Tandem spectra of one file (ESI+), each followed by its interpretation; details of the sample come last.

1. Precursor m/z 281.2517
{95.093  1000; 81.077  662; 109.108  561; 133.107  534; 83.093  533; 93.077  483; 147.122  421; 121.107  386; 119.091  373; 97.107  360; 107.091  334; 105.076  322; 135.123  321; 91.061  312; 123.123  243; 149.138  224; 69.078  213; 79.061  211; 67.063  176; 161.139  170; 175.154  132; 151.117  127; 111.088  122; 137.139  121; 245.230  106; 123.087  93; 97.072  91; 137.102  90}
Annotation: Ion formula C18H33O2+; adduct and structure open. Much of the strong signal is not assigned to this ion. RT = 405 s

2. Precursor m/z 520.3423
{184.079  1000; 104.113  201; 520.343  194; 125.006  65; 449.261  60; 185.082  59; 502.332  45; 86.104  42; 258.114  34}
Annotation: Ion formula C26H51NO7P+; adduct and structure open. A better scan would help confirm this. Much of the strong signal is not assigned to this ion. RT = 389 s

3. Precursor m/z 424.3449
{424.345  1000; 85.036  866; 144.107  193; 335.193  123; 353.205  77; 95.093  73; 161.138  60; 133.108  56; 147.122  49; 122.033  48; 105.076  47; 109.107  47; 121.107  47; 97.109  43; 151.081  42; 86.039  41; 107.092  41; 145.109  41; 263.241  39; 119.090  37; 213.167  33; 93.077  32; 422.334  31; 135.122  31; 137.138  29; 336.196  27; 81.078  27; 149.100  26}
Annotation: Ion formula probably C25H46NO4+. A better scan would help confirm this. RT = 401 s

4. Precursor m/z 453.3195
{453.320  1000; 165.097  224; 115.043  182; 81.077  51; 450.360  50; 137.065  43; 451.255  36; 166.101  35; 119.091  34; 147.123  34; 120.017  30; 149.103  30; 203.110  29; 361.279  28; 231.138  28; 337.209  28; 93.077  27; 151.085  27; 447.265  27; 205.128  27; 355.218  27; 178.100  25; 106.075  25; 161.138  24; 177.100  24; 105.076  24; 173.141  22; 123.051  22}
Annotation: Ion formula probably C24H46NaO6+. A better scan would help confirm this. RT = 412 s

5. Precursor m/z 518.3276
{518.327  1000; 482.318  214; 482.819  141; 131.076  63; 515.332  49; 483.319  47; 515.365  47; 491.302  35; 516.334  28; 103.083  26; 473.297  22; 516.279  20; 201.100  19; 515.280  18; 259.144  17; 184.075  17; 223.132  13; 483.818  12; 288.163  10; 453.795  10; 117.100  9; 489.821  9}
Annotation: Ion formula probably C26H49NO7P+. A better scan would help confirm this. RT = 416 s

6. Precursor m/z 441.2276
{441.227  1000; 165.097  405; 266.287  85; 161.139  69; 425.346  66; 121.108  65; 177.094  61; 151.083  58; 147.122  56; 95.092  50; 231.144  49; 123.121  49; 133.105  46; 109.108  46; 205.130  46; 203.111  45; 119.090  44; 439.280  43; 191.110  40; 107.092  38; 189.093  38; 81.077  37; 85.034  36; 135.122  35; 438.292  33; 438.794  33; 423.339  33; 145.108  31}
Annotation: Ion formula probably C24H34NaO6+. A better scan would help confirm this. RT = 411 s

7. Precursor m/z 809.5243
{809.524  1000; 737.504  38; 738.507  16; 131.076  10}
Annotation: Likely formula C39H78O15 ([M+Na]+, ion C39H78NaO15+). Another ion of the same compound would help confirm this. Estimated probability 0.71. RT = 397 s

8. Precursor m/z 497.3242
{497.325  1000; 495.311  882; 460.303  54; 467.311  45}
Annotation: Ion formula probably C29H46NaO5+. A better scan would help confirm this. RT = 421 s

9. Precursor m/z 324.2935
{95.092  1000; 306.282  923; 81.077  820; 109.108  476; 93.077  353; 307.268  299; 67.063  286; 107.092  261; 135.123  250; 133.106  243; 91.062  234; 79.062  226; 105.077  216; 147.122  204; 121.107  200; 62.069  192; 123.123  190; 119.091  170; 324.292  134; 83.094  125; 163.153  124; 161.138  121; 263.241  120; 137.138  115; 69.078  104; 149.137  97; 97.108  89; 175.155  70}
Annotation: Ion formula probably C20H38NO2+. A better scan would help confirm this. Much of the strong signal is not assigned to this ion. RT = 428 s

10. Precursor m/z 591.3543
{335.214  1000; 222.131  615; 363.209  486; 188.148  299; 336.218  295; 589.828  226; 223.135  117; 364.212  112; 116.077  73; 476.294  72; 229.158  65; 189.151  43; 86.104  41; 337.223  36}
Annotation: Ion formula probably C34H47N4O5+. RT = 386 s

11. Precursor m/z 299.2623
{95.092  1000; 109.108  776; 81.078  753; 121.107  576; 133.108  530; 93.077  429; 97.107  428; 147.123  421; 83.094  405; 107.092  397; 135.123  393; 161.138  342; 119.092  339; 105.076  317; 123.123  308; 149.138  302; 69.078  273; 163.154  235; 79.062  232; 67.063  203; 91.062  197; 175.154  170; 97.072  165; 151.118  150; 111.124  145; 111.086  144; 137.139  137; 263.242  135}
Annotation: Ion formula C18H35O3+; adduct and structure open. Another ion of the same compound would help confirm this. Much of the strong signal is not assigned to this ion. RT = 405 s

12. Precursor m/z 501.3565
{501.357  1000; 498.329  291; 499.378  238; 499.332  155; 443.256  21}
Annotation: Ion formula probably C29H50NaO5+. Another ion of the same compound would help confirm this. RT = 408 s

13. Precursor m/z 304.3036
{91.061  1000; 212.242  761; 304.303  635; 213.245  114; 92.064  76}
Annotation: Ion formula probably C21H38N+. A better scan would help confirm this. Much of the strong signal is not assigned to this ion. RT = 390 s

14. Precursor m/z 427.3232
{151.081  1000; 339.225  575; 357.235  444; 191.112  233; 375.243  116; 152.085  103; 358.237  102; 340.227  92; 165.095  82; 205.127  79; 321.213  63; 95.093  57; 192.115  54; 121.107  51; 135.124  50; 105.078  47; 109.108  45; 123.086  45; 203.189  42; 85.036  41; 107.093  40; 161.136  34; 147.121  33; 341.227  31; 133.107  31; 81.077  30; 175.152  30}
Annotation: Ion formula probably C28H43O3+. Much of the strong signal is not assigned to this ion. RT = 429 s

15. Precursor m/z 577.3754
{383.334  1000 C27H43O+; 141.024  469; 384.337  345; 257.194  315 C18H25O+; 401.344  261 C27H45O2+; 109.071  177; 271.209  172 C19H27O+; 97.071  133; 365.323  119 C27H41+; 159.035  119; 402.346  92; 253.200  86; 258.197  78; 203.148  71; 217.162  54 C15H21O+; 229.164  53; 366.326  52; 147.123  49; 231.179  48; 159.123  47; 123.085  45; 239.184  44; 299.240  44 C21H31O+; 149.102  41; 142.027  40; 177.132  40; 173.137  39; 121.107  38}
Annotation: Likely formula C33H52O8 ([M+H]+, ion C33H53O8+). Likely class: Steroids and steroid derivatives. Estimated probability 0.87. RT = 393 s

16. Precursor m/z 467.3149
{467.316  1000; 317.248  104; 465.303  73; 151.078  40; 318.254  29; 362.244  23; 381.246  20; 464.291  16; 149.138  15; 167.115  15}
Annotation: Ion formula probably C28H44NaO4+. A better scan would help confirm this. RT = 428 s

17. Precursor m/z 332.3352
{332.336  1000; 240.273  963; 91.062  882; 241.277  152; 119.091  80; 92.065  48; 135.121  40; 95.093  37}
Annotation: Ion formula probably C23H42N+. A better scan would help confirm this. Much of the strong signal is not assigned to this ion. RT = 415 s

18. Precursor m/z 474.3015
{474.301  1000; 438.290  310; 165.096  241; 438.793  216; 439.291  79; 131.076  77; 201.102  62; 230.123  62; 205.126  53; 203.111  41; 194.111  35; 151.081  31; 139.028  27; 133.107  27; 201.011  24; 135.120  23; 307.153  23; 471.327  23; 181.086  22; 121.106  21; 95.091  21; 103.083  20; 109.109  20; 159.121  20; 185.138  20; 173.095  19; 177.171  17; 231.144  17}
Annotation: Not annotated. RT = 418 s

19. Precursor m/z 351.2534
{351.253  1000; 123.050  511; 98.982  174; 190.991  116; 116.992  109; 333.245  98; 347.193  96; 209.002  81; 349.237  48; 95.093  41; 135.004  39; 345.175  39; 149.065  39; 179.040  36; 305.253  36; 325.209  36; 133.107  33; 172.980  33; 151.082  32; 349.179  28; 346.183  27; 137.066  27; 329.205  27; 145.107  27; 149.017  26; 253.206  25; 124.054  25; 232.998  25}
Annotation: Ion formula probably C19H36NaO4+. Another ion of the same compound would help confirm this. RT = 397 s

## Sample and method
Organism or sample type: Mus musculus
Mass spectrometer: impact
Health: Chagas disease (infected)
Time: day 10 post-infection
Extract: 50% methanol
Treatment: Trypanosoma cruzi infection (CL+Luc)
Material: feces
Infection phase: post
Latitude and longitude as deposited: 32.84 N, 117.26 W
Method: LC-MS C18 positive ESI, maXis Impact
